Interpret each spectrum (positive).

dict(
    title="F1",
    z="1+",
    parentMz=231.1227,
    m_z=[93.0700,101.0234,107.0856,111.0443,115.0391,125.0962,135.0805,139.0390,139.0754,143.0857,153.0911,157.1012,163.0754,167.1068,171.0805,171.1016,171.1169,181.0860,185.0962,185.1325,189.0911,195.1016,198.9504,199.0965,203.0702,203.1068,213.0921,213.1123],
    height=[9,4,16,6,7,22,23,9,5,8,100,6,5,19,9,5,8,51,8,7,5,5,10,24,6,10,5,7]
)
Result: C11H19O5+; most likely C11H18O5 as [M+H]+. No structure assigned. Confidence 0.87. Retention 13.2 min.
Peaks: 213.1123: C11H17O4+ (H2O lost); 199.0965: C10H15O4+ (CH4O lost); 195.1016: C11H15O3+ (2 H2O lost); 181.0860: C10H13O3+ (CH6O2 lost); 171.1016: C9H15O3+ (C2H4O2 lost); 167.1068: C10H15O2+ (CH2O2 + H2O lost); 163.0754: C10H11O2+ (CH8O3 lost); 153.0911: C9H13O2+ (C2H6O3 lost); 139.0754: C8H11O2+ (C3H8O3 lost); 135.0805: C9H11O+ (C2H8O4 lost); 125.0962: C8H13O+; 115.0391: C5H7O3+; 111.0443: C6H7O2+; 107.0856: C8H11+; 101.0234: C4H5O3+; 93.0700: C7H9+

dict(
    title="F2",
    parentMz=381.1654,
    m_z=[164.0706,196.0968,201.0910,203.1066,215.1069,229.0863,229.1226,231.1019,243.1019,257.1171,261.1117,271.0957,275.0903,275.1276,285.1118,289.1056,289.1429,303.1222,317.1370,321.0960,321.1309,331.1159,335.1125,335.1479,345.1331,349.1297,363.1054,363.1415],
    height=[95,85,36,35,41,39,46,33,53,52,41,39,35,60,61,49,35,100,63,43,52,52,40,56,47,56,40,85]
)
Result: Probably not a sample metabolite as such: calcium adduct ion, CaC12H32NO8Na+. Confidence 0.69. Retention 13.3 min.

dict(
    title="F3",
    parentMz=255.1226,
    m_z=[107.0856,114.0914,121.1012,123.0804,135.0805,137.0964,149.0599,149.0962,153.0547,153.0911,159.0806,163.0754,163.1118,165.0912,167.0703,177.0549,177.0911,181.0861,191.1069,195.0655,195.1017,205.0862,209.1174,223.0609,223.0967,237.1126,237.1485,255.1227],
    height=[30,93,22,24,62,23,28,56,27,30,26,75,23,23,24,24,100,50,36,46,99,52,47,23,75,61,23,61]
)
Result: C13H19O5+; most likely C13H18O5 as [M+H]+. No structure assigned. Confidence 0.87. Retention 13.3 min.
Peaks: 255.1227: C13H19O5+ (precursor); 237.1126: C13H17O4+ (H2O lost); 223.0967: C12H15O4+ (CH4O lost); 209.1174: C12H17O3+ (CH2O2 lost); 205.0862: C12H13O3+ (CH6O2 lost); 195.1017: C11H15O3+ (C2H4O2 lost); 195.0655: C10H11O4+ (C3H8O lost); 191.1069: C12H15O2+ (CH2O2 + H2O lost); 181.0861: C10H13O3+ (C3H6O2 lost); 177.0911: C11H13O2+ (C2H6O3 lost); 177.0549: C10H9O3+ (C3H10O2 lost); 167.0703: C9H11O3+ (C4H8O2 lost); 165.0912: C10H13O2+ (C3H6O3 lost); 163.1118: C11H15O+ (C2H4O4 lost); 163.0754: C10H11O2+ (C3H8O3 lost); 159.0806: C11H11O+ (C2H8O4 lost); 153.0911: C9H13O2+; 153.0547: C8H9O3+; 149.0962: C10H13O+; 149.0599: C9H9O2+; 137.0964: C9H13O+; 135.0805: C9H11O+; 123.0804: C8H11O+; 121.1012: C9H13+; 107.0856: C8H11+

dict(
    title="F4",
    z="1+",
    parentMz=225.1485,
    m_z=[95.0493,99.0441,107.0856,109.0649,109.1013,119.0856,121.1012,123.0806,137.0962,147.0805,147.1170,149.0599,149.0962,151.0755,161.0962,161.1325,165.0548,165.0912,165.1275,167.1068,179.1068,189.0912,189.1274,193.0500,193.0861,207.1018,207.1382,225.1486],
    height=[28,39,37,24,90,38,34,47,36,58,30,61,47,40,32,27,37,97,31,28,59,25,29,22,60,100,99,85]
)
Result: C13H21O3+; most likely C13H20O3 as [M+H]+. No structure assigned. Confidence 0.74. Retention 13.2 min.
Peaks: 225.1486: C13H21O3+ (precursor); 207.1382: C13H19O2+ (H2O lost); 189.1274: C13H17O+ (2 H2O lost); 179.1068: C11H15O2+ (C2H6O lost); 167.1068: C10H15O2+ (C3H6O lost); 165.1275: C11H17O+ (C2H4O2 lost); 165.0912: C10H13O2+ (C3H8O lost); 161.1325: C12H17+ (CH2O2 + H2O lost); 161.0962: C11H13O+ (C2H8O2 lost); 151.0755: C9H11O2+ (C4H10O lost); 149.0962: C10H13O+ (C3H8O2 lost); 147.1170: C11H15+ (C2H6O3 lost); 147.0805: C10H11O+ (C3H10O2 lost); 137.0962: C9H13O+ (C4H8O2 lost); 123.0806: C8H11O+; 121.1012: C9H13+; 119.0856: C9H11+; 109.1013: C8H13+; 109.0649: C7H9O+; 107.0856: C8H11+; 99.0441: C5H7O2+; 95.0493: C6H7O+

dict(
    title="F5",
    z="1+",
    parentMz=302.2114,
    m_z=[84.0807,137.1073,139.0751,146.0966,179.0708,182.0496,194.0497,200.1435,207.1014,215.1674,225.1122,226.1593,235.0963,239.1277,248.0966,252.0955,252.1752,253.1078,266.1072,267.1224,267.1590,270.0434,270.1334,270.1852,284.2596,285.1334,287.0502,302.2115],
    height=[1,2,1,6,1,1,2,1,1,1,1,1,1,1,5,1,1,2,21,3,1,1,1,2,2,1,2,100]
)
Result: Tentative composition C19H28NO2+. This ion alone may not settle the call. Retention 13.3 min.

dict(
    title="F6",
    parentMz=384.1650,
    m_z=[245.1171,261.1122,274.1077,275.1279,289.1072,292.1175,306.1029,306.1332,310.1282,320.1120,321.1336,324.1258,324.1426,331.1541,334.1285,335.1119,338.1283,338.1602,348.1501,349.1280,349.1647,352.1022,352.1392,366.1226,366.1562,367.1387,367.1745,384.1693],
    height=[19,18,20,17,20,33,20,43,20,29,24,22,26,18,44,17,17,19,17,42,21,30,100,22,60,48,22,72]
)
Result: Mass differences fit NH3 to 367.1387, CH4O to 352.1392, H2O + NH3 to 349.1280, CH2O2 to 338.1602. Retention 13.3 min.

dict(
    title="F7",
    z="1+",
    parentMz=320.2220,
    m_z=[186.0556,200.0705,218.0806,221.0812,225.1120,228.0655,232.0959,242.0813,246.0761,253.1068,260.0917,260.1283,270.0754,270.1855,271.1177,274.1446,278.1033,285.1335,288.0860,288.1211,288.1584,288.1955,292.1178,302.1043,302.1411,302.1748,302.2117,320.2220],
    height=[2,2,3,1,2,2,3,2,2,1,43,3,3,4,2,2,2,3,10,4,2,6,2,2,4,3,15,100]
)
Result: C19H30NO3+; most likely C19H29NO3 as [M+H]+. No structure assigned. Retention 13.4 min.

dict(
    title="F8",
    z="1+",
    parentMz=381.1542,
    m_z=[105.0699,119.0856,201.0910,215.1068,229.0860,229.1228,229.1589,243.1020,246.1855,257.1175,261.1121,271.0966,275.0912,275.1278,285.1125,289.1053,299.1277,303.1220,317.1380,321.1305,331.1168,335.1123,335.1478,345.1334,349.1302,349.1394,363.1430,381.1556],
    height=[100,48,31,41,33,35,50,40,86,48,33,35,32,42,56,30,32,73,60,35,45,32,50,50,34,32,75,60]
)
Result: C19H25O8+; most likely C19H24O8 as [M+H]+. No structure assigned. Confidence 0.82. Retention 13.1 min.
Peaks: 381.1556: C19H25O8+ (precursor); 345.1334: C19H21O6+ (2 H2O lost); 335.1123: C17H19O7+ (C2H6O lost); 317.1380: C18H21O5+ (CH2O2 + H2O lost); 303.1220: C17H19O5+ (C2H6O3 lost); 299.1277: C18H19O4+ (CH6O4 lost); 285.1125: C17H17O4+ (C2H8O4 lost); 275.1278: C16H19O4+; 275.0912: C15H15O5+; 271.0966: C16H15O4+; 261.1121: C15H17O4+; 257.1175: C16H17O3+; 243.1020: C15H15O3+; 229.1589: C16H21O+; 229.1228: C15H17O2+; 229.0860: C14H13O3+; 215.1068: C14H15O2+; 201.0910: C13H13O2+; 119.0856: C9H11+; 105.0699: C8H9+

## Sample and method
Source given for the study: environmental samples
Study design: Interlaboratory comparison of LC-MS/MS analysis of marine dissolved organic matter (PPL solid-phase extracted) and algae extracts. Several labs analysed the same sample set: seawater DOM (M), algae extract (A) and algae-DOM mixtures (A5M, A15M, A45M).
Extract: PPL solid-phase extraction
Method: laboratory 24
Material: algae extract 45% in marine DOM
Title: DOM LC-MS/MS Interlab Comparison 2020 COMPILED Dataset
